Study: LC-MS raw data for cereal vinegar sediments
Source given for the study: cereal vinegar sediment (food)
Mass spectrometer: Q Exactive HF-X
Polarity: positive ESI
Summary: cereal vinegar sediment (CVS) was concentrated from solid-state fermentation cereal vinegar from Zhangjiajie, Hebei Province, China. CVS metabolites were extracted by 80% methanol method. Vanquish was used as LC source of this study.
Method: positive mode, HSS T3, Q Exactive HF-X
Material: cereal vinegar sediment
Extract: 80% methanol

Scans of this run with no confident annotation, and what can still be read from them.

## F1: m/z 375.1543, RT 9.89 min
375.1497; 34 / 331.1293; 32 C17H19N2O5+ loss of C2H4O / 329.1516; 20 C18H21N2O4+ loss of CH2O2 / 269.0633; 27 / 228.1034; 24 C14H14NO2+ loss of C5H9NO4 / 200.1077; 100 C13H14NO+ loss of C6H9NO5 / 190.0867; 21 C11H12NO2+ loss of C8H11NO4 / 182.0821; 41 C9H12NO3+ loss of C10H11NO3 / 86.0973; 20 C5H12N+ / 70.0659; 22 C4H8N+
ID: Best ion formula, uncertain: C19H23N2O6+. This scan alone may not settle the call.

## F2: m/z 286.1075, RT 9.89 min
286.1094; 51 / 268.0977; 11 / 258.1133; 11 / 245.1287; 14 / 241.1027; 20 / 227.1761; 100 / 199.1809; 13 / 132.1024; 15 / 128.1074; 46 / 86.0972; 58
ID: C16H16NO4+; most likely C16H15NO4 as [M+H]+. No structure assigned.

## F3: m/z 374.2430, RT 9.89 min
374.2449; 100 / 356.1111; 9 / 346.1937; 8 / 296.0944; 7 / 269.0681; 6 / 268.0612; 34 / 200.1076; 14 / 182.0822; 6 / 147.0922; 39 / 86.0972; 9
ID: Fragments with one fitting formula: 147.0922 C9H11N2+, 86.0972 C5H12N+.
